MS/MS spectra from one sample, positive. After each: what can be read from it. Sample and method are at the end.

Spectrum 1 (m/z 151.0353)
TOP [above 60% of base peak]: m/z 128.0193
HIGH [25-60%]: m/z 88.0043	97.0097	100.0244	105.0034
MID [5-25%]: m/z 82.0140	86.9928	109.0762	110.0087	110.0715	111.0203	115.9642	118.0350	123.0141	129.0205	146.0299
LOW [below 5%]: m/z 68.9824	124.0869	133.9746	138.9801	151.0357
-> Likely magnesium adduct ion: MgC5H7N2O2+. Estimated probability 0.81. Observed at 427 s.

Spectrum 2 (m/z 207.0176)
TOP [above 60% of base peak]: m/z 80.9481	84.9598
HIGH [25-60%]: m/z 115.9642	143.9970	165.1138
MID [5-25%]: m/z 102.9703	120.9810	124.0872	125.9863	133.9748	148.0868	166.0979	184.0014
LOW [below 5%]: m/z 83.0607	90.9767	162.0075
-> Reads as inorganic or metal-containing ion. Estimated probability 0.80. Observed at 426 s.

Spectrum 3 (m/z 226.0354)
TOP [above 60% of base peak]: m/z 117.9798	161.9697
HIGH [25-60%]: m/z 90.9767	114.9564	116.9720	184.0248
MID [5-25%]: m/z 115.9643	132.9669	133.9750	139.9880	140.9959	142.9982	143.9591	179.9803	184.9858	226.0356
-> Reads as inorganic or metal-containing ion. Estimated probability 0.80. Observed at 428 s.

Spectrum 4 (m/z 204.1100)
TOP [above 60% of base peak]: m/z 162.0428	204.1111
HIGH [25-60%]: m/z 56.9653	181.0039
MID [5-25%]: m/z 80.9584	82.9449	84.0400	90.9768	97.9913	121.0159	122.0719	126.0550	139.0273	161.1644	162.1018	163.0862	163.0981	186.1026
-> No confident match or formula. Observed at 431 s.

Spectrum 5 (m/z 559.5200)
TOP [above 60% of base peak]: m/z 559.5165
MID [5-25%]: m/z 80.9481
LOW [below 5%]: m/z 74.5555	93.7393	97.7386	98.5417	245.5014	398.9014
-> Reads as inorganic or metal-containing ion. This scan alone may not settle the call. Estimated probability 0.78. Observed at 432 s.

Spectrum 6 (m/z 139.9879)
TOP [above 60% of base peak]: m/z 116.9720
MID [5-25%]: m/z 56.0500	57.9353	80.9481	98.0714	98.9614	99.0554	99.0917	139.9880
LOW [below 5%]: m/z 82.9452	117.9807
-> Likely nickel adduct ion: NiC4H6N2+. Estimated probability 0.60. Observed at 430 s.

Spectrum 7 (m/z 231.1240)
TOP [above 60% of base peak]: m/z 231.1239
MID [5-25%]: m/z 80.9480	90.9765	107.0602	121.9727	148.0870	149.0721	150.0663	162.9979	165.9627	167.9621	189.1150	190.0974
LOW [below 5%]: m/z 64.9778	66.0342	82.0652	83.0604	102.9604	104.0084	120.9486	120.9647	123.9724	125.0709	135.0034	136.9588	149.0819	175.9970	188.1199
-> Composition C12H15N4O+; not identified further. This scan alone may not settle the call. Observed at 426 s.

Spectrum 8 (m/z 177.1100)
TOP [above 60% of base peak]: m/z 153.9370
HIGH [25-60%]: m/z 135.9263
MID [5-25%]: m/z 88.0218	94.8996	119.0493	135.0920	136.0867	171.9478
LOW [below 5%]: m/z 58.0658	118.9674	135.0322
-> Unknown. Observed at 433 s.

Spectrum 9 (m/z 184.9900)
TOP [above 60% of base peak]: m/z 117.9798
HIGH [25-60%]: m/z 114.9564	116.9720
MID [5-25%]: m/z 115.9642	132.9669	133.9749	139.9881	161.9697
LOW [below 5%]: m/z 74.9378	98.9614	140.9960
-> Reads as inorganic or metal-containing ion. Estimated probability 0.80. Observed at 431 s.

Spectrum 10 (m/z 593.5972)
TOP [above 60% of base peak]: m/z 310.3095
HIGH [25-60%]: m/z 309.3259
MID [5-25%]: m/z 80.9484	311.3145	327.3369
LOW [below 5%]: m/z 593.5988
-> [M+H]+ of C38H76N2O2; probably CCCCCCCCCCCCCCCCCC(=O)NCCNC(=O)CCCCCCCCCCCCCCCCC or a near isomer. Class: Fatty Acyls. Estimated probability 0.75. Observed at 427 s.
Ranked candidates for C38H76N2O2 [M+H]+: CCCCCCCCCCCCCCCCCC(=O)NCCNC(=O)CCCCCCCCCCCCCCCCC: 0.75; something else: 0.25
Peaks: 309.3259 = C20H41N2+; 310.3095 = C20H40NO+; 327.3369 = C20H43N2O+; 593.5988 = C38H77N2O2+ precursor

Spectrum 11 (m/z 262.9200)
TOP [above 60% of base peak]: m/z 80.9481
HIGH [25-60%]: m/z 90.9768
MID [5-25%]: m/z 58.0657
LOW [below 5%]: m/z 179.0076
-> Reads as inorganic or metal-containing ion. Estimated probability 0.80. Observed at 424 s.

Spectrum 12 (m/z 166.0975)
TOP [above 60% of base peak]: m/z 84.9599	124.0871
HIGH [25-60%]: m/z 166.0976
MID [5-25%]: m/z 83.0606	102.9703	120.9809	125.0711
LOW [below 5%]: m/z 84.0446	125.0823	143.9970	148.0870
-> Tentative composition C8H12N3O+. Estimated probability 0.68. Observed at 434 s.
Ranked candidates for C8H11N3O [M+H]+: N-(4,6-dimethylpyrimidin-2-yl)acetamide, CC(=O)Nc1nc(C)cc(C)n1: 0.04; 1-(4,6-dimethyl-1,3,5-triazin-2-yl)propan-2-one, CC(=O)Cc1nc(C)nc(C)n1: 0.03; N-(2,6-dimethylpyrimidin-4-yl)acetamide, CC(=O)Nc1cc(C)nc(C)n1 (in silico): 0.03; something else: 0.90
Peaks: 83.0606 = C4H7N2+ loss of C4H5NO; 84.0446 = C4H6NO+ loss of C4H6N2; 124.0871 = C6H10N3+ loss of C2H2O; 125.0711 = C6H9N2O+ loss of C2H3N; 148.0870 = C8H10N3+ loss of H2O; 166.0976 = C8H12N3O+ precursor

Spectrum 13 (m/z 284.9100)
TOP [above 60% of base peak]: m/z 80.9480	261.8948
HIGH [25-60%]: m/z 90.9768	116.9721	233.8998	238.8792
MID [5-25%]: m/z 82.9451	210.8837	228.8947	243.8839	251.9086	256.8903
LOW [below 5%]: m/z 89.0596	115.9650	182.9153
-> Reads as inorganic or metal-containing ion. Estimated probability 0.80. Observed at 426 s.

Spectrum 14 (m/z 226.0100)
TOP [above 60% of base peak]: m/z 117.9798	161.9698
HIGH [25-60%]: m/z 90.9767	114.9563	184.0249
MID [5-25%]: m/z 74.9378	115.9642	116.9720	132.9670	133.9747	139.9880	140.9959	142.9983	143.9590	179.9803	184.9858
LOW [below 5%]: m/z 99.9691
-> Reads as inorganic or metal-containing ion. Estimated probability 0.80. Observed at 424 s.

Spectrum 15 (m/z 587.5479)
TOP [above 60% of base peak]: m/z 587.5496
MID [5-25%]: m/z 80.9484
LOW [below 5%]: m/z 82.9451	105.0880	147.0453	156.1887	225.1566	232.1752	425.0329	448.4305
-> Composition C36H72N2NaO2+; not identified further. This ion alone may not settle the call. Observed at 424 s.

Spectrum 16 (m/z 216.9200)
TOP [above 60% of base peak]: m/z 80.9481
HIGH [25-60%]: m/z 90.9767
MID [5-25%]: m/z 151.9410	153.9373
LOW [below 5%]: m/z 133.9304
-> Reads as inorganic or metal-containing ion. Estimated probability 0.80. Observed at 426 s.

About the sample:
Source given for the study: environmental samples
Mass spectrometer: Q Exactive
Preparation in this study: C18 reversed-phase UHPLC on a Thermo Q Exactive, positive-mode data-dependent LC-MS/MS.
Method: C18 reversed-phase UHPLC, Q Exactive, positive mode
Data set: EMP 500 Metabolomics
Tags: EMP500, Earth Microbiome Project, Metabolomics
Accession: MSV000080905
